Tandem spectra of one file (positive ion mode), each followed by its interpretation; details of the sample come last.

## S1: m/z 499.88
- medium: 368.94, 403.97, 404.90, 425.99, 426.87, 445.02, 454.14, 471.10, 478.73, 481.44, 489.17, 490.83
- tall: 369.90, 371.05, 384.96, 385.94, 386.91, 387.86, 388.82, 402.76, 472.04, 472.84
Reads as inorganic or metal-containing ion. Retention time: 584 s. Energy setting: 35.

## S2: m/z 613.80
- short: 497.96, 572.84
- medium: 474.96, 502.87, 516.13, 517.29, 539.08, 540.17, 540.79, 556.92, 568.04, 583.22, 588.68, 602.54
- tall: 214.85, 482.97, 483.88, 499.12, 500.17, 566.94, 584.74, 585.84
Reads as inorganic or metal-containing ion. The spectrum may be mixed. Retention time: 584 s. Energy setting: 35.

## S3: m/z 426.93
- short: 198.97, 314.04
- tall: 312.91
Reads as inorganic or metal-containing ion. Retention time: 586 s. Energy setting: 35.

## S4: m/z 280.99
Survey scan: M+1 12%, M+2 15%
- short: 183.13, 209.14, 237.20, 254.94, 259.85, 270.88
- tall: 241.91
Reads as inorganic or metal-containing ion. Retention time: 587 s. Energy setting: 35.

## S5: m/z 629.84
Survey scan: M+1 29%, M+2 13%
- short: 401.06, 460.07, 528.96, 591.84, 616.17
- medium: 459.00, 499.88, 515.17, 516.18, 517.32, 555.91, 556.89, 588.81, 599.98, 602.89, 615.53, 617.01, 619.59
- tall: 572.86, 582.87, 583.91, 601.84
Reads as inorganic or metal-containing ion. Retention time: 594 s. Energy setting: 35.

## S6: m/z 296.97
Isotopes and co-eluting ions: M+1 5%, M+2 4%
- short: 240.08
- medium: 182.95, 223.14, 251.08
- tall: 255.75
Reads as inorganic or metal-containing ion. Retention time: 599 s. Energy setting: 35.

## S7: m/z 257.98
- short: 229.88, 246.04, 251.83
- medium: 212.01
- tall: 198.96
Reads as inorganic or metal-containing ion. Retention time: 603 s. Energy setting: 35.

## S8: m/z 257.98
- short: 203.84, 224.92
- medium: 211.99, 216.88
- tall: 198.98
Reads as inorganic or metal-containing ion. Retention time: 605 s. Energy setting: 35.

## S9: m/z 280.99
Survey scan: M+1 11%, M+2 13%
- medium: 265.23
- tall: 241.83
Reads as inorganic or metal-containing ion. Retention time: 609 s. Energy setting: 35.

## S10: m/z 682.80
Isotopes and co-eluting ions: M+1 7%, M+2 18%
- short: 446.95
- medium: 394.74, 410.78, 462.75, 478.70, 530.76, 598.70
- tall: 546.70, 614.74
Reads as inorganic or metal-containing ion. Retention time: 634 s. Energy setting: 35.

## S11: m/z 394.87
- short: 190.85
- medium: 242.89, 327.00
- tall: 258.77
Reads as inorganic or metal-containing ion. The spectrum may be mixed. Retention time: 635 s. Energy setting: 35.

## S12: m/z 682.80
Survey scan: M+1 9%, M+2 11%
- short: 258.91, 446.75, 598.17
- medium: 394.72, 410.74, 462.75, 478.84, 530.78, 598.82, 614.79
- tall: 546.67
Reads as inorganic or metal-containing ion. Retention time: 636 s. Energy setting: 35.

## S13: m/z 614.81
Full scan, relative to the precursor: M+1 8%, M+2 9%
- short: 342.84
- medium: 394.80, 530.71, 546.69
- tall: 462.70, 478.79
Reads as inorganic or metal-containing ion. Retention time: 636 s. Energy setting: 35.

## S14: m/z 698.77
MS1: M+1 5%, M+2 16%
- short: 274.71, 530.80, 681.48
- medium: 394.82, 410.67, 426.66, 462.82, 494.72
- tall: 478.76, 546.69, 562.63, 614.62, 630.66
Reads as inorganic or metal-containing ion. Retention time: 637 s. Energy setting: 35.

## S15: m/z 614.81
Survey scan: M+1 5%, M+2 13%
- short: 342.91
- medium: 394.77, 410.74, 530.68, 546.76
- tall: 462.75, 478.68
Reads as inorganic or metal-containing ion. Retention time: 639 s. Energy setting: 35.

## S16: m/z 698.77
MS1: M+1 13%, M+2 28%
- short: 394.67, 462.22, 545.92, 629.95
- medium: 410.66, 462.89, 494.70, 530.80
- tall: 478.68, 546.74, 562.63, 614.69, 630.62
Reads as inorganic or metal-containing ion. Retention time: 639 s. Energy setting: 35.

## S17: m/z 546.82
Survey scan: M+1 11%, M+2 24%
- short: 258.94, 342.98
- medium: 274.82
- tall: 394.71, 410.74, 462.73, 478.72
Reads as inorganic or metal-containing ion. Retention time: 640 s. Energy setting: 35.

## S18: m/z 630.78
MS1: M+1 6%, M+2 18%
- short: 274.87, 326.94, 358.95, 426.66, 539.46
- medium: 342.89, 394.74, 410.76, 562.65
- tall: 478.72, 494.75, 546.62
Reads as inorganic or metal-containing ion. Retention time: 641 s. Energy setting: 35.

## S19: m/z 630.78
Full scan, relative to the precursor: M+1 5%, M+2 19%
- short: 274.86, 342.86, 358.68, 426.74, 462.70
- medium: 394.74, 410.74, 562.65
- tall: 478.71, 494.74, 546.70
Reads as inorganic or metal-containing ion. Retention time: 643 s. Energy setting: 35.

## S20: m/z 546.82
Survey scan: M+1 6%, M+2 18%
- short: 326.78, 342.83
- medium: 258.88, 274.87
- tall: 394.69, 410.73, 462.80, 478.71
Reads as inorganic or metal-containing ion. Retention time: 644 s. Energy setting: 35.

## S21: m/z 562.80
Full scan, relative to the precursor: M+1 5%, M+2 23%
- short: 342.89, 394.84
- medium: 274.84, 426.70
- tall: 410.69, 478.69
Reads as inorganic or metal-containing ion. Retention time: 647 s. Energy setting: 35.

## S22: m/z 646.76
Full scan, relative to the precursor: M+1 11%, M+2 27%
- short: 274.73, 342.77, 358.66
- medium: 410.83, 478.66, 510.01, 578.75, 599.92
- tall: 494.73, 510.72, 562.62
Reads as inorganic or metal-containing ion. Retention time: 648 s. Energy setting: 35.

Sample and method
Listed for the study as a whole: food metagenome, blank sample
MS platform: LTQ-FT (Thermo Fisher Scientific)
Sample metadata: food: Yogurt; organism: food metagenome
Project: Untargeted metabolome analysis of foods using LC-MS (1)
